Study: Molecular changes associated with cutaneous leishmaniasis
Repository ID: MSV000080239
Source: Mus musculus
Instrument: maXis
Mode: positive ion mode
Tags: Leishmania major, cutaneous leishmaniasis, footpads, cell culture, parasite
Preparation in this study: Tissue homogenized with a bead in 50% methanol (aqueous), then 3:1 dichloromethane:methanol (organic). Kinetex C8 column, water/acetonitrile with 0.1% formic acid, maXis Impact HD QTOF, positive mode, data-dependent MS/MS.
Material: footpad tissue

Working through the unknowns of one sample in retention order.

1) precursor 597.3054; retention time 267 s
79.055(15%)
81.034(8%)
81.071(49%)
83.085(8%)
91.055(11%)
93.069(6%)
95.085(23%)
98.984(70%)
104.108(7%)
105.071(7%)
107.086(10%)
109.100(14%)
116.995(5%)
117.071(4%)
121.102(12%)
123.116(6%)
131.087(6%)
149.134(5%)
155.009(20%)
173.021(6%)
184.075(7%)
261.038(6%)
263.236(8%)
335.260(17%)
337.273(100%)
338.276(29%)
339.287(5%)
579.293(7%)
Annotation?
A weak lead: LPI 18:2, C27H49O12P, [M+H]+.
Peaks:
  79.055: C6H7+
  81.034: C5H5O+
  81.071: C6H9+
  83.085: C6H11+
  91.055: C7H7+
  93.069: C7H9+
  95.085: C7H11+
  98.984: H4O4P+
  105.071: C8H9+
  107.086: C8H11+
  109.100: C8H13+
  117.071: C9H9+
  121.102: C9H13+
  123.116: C9H15+
  131.087: C10H11+
  149.134: C11H17+
  155.009: C3H8O5P+
  173.021: C3H10O6P+
  263.236: C18H31O+
  335.260: C21H35O3+
  337.273: C21H37O3+
  339.287: C21H39O3+
  579.293: C27H48O11P+ loss of H2O

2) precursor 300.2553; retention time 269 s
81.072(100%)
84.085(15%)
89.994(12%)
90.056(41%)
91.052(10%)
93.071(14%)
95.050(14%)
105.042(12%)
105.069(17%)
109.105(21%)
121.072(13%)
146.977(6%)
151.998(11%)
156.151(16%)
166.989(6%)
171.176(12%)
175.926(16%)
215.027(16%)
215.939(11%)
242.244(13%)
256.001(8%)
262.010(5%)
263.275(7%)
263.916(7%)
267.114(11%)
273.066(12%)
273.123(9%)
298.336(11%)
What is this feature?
Tentative composition C17H34NO3+.
Peaks:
  81.072: C6H9+
  90.056: C3H8NO2+
  93.071: C7H9+
  95.050: C6H7O+
  105.069: C8H9+
  171.176: C11H23O+

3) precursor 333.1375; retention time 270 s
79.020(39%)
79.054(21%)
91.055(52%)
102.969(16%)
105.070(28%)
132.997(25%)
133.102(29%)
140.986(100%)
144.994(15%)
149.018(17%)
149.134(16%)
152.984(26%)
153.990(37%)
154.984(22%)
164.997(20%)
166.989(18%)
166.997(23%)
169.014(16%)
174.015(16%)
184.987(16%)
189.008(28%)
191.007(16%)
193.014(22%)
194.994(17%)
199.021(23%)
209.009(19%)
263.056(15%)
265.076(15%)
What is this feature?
Precursor loses C5H8 to 265.076. Fragments with one fitting formula: 149.134 C11H17+. No confident formula. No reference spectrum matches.

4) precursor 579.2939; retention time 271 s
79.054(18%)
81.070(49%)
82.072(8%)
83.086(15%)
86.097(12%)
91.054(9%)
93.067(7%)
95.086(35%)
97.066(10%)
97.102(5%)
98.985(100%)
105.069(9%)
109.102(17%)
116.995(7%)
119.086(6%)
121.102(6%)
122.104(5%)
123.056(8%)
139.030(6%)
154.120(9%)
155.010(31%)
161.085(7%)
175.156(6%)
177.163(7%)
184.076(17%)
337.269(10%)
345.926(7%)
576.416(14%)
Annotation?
Fragments with one fitting formula: 121.102 C9H13+, 109.102 C8H13+, 97.102 C7H13+, 86.097 C5H12N+, 83.086 C6H11+. No confident formula. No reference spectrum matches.

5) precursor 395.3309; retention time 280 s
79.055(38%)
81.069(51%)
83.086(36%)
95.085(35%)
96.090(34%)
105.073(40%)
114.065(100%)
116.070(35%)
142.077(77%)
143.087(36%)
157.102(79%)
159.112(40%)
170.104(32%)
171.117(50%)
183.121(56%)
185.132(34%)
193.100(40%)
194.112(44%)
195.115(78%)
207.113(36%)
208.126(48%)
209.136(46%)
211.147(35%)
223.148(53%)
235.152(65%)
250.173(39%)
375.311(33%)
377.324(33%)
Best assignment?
Precursor loses H2O to 377.324. Fragments with one fitting formula: 116.070 C5H10NO2+, 114.065 C4H8N3O+, 83.086 C6H11+, 79.055 C6H7+. No confident formula. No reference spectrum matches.

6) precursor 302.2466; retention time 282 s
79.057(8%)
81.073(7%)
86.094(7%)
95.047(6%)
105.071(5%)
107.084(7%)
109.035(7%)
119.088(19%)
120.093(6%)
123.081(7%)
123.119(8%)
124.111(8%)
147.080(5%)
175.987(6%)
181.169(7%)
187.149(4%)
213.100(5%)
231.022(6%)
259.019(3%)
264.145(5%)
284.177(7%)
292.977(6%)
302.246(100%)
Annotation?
Ion formula C18H33NNaO+; adduct and structure open. Another ion of the same compound would help confirm this.

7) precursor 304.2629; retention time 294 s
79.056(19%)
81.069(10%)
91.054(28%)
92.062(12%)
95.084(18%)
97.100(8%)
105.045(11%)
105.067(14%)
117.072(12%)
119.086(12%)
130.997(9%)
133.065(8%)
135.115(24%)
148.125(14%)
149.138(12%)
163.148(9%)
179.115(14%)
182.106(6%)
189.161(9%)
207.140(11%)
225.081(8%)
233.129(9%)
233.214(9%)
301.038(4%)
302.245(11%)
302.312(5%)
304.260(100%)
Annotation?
A weak lead: FA 18:1 amide, C18H35NO, [M+Na]+. Another ion of the same compound would help confirm this.
Peaks:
  79.056: C6H7+
  97.100: C7H13+
  119.086: C9H11+
  304.260: precursor

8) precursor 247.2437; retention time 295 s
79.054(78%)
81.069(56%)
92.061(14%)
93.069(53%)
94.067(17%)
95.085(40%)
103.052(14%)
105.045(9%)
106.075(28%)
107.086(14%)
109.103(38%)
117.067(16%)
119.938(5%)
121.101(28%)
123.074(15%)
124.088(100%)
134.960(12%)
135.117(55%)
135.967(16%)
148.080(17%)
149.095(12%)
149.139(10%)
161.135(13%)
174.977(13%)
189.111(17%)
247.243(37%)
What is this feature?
Tentative composition C18H31+. Another ion of the same compound would help confirm this.
Peaks:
  79.054: C6H7+
  81.069: C6H9+
  93.069: C7H9+
  95.085: C7H11+
  107.086: C8H11+
  121.101: C9H13+
  135.117: C10H15+
  247.243: precursor

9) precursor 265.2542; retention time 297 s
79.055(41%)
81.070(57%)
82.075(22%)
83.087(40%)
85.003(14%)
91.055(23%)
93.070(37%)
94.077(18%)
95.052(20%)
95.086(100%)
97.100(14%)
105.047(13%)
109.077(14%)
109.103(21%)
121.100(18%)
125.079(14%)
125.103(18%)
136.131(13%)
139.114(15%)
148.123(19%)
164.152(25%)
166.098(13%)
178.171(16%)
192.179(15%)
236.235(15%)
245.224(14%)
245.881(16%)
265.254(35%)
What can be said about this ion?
Ion formula C18H33O+; adduct and structure open. A better scan would help confirm this.
Peaks:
  79.055: C6H7+
  81.070: C6H9+
  83.087: C6H11+
  91.055: C7H7+
  93.070: C7H9+
  95.086: C7H11+
  97.100: C7H13+
  109.103: C8H13+
  121.100: C9H13+
  265.254: precursor

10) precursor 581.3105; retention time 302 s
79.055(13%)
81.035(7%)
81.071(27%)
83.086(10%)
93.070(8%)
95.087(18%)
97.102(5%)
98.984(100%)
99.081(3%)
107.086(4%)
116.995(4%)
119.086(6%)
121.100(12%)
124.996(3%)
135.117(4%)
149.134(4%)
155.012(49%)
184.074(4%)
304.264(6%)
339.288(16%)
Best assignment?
Likely formula C27H51O12P ([M+H-H2O]+, ion C27H50O11P+).
Peaks:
  79.055: C6H7+
  81.035: C5H5O+
  81.071: C6H9+
  83.086: C6H11+
  93.070: C7H9+
  95.087: C7H11+
  97.102: C7H13+
  98.984: H4O4P+
  107.086: C8H11+
  119.086: C9H11+
  121.100: C9H13+
  339.288: C21H39O3+

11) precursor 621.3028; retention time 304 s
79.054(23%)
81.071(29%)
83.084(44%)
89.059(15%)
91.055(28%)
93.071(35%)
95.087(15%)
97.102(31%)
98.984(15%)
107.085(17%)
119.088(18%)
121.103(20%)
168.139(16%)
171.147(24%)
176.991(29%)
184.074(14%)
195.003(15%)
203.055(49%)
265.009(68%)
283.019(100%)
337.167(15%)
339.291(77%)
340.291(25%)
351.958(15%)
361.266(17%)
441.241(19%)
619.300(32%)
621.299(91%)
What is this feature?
A weak lead: LPI 18:1, C27H51O12P, [M+Na]+.
Peaks:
  81.071: C6H9+
  83.084: C6H11+
  89.059: C4H9O2+
  91.055: C7H7+
  93.071: C7H9+
  95.087: C7H11+
  97.102: C7H13+
  107.085: C8H11+
  119.088: C9H11+
  121.103: C9H13+
  195.003: C3H9NaO6P+
  441.241: C21H39NaO6P+
  621.299: precursor

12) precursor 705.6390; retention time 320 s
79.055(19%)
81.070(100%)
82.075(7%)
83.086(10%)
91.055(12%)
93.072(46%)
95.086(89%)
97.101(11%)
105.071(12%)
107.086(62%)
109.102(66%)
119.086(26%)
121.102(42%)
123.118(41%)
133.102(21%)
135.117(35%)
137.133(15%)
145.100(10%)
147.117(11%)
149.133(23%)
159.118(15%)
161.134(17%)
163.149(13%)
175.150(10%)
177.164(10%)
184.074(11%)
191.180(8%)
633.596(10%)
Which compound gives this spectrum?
Tentative composition C45H85O5+.
Peaks:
  79.055: C6H7+
  81.070: C6H9+
  83.086: C6H11+
  91.055: C7H7+
  93.072: C7H9+
  95.086: C7H11+
  97.101: C7H13+
  105.071: C8H9+
  107.086: C8H11+
  109.102: C8H13+
  119.086: C9H11+
  121.102: C9H13+
  123.118: C9H15+
  133.102: C10H13+
  135.117: C10H15+
  137.133: C10H17+
  145.100: C11H13+
  147.117: C11H15+
  149.133: C11H17+
  159.118: C12H15+
  161.134: C12H17+
  163.149: C12H19+
  175.150: C13H19+
  177.164: C13H21+
  191.180: C14H23+
  633.596: C45H77O+ loss of H8O4

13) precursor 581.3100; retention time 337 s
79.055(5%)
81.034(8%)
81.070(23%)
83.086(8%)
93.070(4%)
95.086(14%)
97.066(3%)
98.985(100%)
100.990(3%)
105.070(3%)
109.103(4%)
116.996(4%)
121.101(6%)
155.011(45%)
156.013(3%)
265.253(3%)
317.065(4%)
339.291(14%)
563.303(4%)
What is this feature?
Likely formula C27H51O12P ([M+H-H2O]+, ion C27H50O11P+).
Peaks:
  79.055: C6H7+
  81.034: C5H5O+
  81.070: C6H9+
  83.086: C6H11+
  95.086: C7H11+
  98.985: H4O4P+
  109.103: C8H13+
  121.101: C9H13+
  339.291: C21H39O3+

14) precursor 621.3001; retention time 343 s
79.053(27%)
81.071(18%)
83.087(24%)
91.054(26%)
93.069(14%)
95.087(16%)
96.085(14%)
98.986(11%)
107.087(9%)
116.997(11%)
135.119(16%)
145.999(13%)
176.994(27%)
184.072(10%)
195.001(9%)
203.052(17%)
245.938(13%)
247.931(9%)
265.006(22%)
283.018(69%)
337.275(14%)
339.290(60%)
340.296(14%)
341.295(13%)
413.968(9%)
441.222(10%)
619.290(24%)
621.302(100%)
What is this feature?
Tentative composition C27H51NaO12P+.
Peaks:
  81.071: C6H9+
  83.087: C6H11+
  95.087: C7H11+
  107.087: C8H11+
  203.052: C6H12NaO6+
  621.302: precursor

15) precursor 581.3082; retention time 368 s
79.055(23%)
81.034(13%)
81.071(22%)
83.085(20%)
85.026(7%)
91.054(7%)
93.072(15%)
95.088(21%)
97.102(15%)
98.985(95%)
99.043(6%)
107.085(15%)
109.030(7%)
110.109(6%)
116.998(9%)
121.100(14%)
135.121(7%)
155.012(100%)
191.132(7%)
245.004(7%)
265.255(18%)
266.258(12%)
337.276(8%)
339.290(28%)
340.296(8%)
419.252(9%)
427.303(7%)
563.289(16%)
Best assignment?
Tentative composition C27H50O11P+.
Peaks:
  79.055: C6H7+
  81.034: C5H5O+
  81.071: C6H9+
  83.085: C6H11+
  91.054: C7H7+
  97.102: C7H13+
  98.985: H4O4P+
  99.043: C5H7O2+
  107.085: C8H11+
  109.030: C6H5O2+
  121.100: C9H13+
  245.004: C5H10O9P+
  265.255: C18H33O+
  337.276: C21H37O3+
  339.290: C21H39O3+
  419.252: C21H40O6P+

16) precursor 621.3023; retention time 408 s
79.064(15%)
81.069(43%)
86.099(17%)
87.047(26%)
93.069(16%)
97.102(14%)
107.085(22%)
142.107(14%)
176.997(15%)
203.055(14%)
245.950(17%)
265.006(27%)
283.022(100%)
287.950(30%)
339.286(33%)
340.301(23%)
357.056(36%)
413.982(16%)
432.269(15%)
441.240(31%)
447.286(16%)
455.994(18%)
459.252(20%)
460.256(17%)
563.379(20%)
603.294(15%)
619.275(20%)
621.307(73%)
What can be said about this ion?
A weak lead: LPI 18:1, C27H51O12P, [M+Na]+.
Peaks:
  97.102: C7H13+
  441.240: C21H39NaO6P+
  603.294: C27H49NaO11P+ loss of H2O
  621.307: precursor
